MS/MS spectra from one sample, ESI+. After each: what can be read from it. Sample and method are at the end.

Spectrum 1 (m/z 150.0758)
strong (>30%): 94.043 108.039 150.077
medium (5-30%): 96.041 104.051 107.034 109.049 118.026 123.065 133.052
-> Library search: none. Formula: undetermined. Precursor loses HCN to 123.065. Low-mass fragments fit 109.049 C3H9O4+. It comes off at 2.0 min.

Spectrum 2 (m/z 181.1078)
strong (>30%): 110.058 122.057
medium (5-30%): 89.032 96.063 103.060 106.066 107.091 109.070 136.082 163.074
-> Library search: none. Formula: undetermined. Precursor loses C6H6 to 103.060. Low-mass fragments fit 106.066 C7H8N+. It comes off at 2.1 min.

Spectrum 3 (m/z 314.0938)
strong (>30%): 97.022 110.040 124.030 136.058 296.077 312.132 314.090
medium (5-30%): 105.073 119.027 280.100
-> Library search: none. Formula: undetermined. It comes off at 2.6 min.

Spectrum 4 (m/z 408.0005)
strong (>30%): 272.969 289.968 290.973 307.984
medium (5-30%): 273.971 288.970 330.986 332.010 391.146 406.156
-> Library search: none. Tentative formulas, best first: C15H10F3KN3O3S+, score 0.79. Top candidate: [M+K]+ of C15H10F3N3O3S. It comes off at 2.7 min.

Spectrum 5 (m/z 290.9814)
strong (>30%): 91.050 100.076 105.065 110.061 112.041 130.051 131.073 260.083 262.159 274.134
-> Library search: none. Formula: undetermined. It comes off at 2.7 min.

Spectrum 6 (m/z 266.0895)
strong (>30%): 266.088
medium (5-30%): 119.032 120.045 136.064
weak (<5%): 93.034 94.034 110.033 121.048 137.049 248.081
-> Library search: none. Formula: undetermined. Low-mass fragments fit 93.034 C6H5O+. It comes off at 2.8 min.

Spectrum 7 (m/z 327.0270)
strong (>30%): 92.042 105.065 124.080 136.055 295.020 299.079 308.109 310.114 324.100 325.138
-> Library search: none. Formula: undetermined. Low-mass fragments fit 105.065 C3H9N2O2+. It comes off at 2.9 min.

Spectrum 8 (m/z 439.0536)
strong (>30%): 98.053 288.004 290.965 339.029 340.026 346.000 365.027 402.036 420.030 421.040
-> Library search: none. Formula: undetermined. It comes off at 3.1 min.

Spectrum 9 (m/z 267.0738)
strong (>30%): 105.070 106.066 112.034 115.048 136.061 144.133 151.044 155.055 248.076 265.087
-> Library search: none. Formula: undetermined. Low-mass fragments fit 106.066 C7H8N+, 105.070 C8H9+. It comes off at 3.1 min.

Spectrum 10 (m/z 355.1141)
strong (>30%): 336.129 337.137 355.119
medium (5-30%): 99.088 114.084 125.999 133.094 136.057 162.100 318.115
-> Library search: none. Formula: undetermined. It comes off at 3.1 min.

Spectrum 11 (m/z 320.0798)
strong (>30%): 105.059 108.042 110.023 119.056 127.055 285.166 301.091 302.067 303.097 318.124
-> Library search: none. Formula: undetermined. Low-mass fragments fit 127.055 C10H7+. It comes off at 3.1 min.

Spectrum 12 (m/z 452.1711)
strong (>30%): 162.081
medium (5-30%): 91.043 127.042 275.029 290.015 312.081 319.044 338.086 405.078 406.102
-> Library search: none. Formula: undetermined. It comes off at 3.3 min.

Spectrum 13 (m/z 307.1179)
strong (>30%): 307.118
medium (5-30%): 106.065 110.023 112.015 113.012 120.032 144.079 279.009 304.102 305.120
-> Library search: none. Formula: undetermined. Low-mass fragments fit 106.065 C7H8N+. It comes off at 3.4 min.

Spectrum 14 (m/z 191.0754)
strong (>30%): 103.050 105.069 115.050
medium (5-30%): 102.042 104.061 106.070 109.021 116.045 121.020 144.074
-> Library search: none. Formula: undetermined. Low-mass fragments fit 115.050 C4H7N2O2+, 103.050 C3H7N2O2+. It comes off at 3.7 min.

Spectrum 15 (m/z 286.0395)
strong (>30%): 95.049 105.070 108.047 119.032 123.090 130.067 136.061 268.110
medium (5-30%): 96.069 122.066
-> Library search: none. Formula: undetermined. Low-mass fragments fit 105.070 C8H9+. It comes off at 4.4 min.

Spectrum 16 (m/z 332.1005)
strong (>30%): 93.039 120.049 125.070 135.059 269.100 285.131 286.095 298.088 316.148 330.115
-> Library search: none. Formula: undetermined. Precursor loses CH2O2 to 286.095. It comes off at 4.5 min.

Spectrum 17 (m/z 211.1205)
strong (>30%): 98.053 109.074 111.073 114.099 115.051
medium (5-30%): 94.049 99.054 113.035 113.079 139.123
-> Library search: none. Formula: undetermined. Low-mass fragments fit 139.123 C8H15N2+, 113.035 C4H5N2O2+. It comes off at 4.5 min.

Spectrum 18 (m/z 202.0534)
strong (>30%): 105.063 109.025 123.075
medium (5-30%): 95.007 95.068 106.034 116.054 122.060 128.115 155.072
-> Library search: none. Formula: undetermined. Precursor loses C3H2O3 to 116.054. It comes off at 4.6 min.

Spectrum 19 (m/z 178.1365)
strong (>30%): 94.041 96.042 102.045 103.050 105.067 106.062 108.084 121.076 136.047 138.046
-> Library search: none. Formula: undetermined. It comes off at 4.6 min.

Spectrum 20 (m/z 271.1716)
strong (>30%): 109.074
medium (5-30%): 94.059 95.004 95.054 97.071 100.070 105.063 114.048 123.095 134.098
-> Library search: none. Formula: undetermined. It comes off at 4.7 min.

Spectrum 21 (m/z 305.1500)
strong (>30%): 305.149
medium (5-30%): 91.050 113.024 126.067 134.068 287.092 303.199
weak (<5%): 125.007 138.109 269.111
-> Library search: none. Formula: undetermined. Low-mass fragments fit 113.024 C5H5O3+. It comes off at 4.8 min.

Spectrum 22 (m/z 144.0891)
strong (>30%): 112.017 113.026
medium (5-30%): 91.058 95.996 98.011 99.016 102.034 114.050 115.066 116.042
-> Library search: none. Formula: undetermined. It comes off at 4.8 min.

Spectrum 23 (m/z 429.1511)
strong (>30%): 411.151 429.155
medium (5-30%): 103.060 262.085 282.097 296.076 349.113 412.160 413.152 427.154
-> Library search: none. Formula: undetermined. It comes off at 4.8 min.

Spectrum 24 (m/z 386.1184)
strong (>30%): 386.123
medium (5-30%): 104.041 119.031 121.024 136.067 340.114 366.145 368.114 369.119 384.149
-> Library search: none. Formula: undetermined. Precursor loses CH2O2 to 340.114. It comes off at 4.9 min.

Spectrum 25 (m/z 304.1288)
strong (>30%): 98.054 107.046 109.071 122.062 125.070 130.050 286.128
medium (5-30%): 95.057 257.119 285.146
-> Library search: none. Formula: undetermined. Low-mass fragments fit 130.050 C5H8NO3+. It comes off at 4.9 min.

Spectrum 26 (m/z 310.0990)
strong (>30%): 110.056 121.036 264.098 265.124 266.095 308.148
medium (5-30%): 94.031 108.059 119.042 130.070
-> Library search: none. Formula: undetermined. It comes off at 5.1 min.

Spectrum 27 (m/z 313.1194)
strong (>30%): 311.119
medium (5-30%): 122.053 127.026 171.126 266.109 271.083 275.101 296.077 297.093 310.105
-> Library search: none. Formula: undetermined. It comes off at 5.1 min.

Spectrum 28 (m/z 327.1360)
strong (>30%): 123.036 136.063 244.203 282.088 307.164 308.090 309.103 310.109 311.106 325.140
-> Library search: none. Formula: undetermined. Precursor loses NH3 to 310.109. It comes off at 5.4 min.

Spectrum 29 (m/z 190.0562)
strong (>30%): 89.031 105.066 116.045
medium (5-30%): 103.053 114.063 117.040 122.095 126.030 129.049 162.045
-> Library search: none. Formula: undetermined. It comes off at 5.4 min.

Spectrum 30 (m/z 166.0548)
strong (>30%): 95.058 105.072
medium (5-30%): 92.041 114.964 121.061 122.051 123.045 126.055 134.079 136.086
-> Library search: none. Formula: undetermined. It comes off at 5.5 min.

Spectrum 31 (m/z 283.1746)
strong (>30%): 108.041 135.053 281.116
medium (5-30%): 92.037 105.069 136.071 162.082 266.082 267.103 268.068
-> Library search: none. Formula: undetermined. It comes off at 5.5 min.

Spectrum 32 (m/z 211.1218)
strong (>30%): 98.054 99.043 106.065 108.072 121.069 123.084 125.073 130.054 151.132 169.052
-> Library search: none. Formula: undetermined. Low-mass fragments fit 106.065 C7H8N+. It comes off at 5.6 min.

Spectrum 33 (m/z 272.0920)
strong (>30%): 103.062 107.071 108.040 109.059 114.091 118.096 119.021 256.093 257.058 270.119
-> C15H14NO4+; most likely C15H13NO4 as [M+H]+. No structure assigned. It comes off at 5.6 min.

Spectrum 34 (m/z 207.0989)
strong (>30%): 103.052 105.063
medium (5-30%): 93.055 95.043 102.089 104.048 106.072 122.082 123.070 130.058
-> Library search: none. Formula: undetermined. Low-mass fragments fit 122.082 C4H12NO3+, 93.055 C3H9O3+. It comes off at 5.6 min.

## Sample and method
Species: Niallia circulans
Mass spectrometer: micrOTOF-Q II
Study design: Marine bacterial isolates were grown in A1 liquid medium and extracted with ethyl acetate for molecular networking. The runs cover different isolates plus a medium control.
Preparation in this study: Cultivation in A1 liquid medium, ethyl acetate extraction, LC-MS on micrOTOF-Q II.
Extract: ethyl acetate
Material: culture extract
Medium: A1 liquid medium
Dataset: Dataset Creation from GNPS Molcular Networking - LOTE03
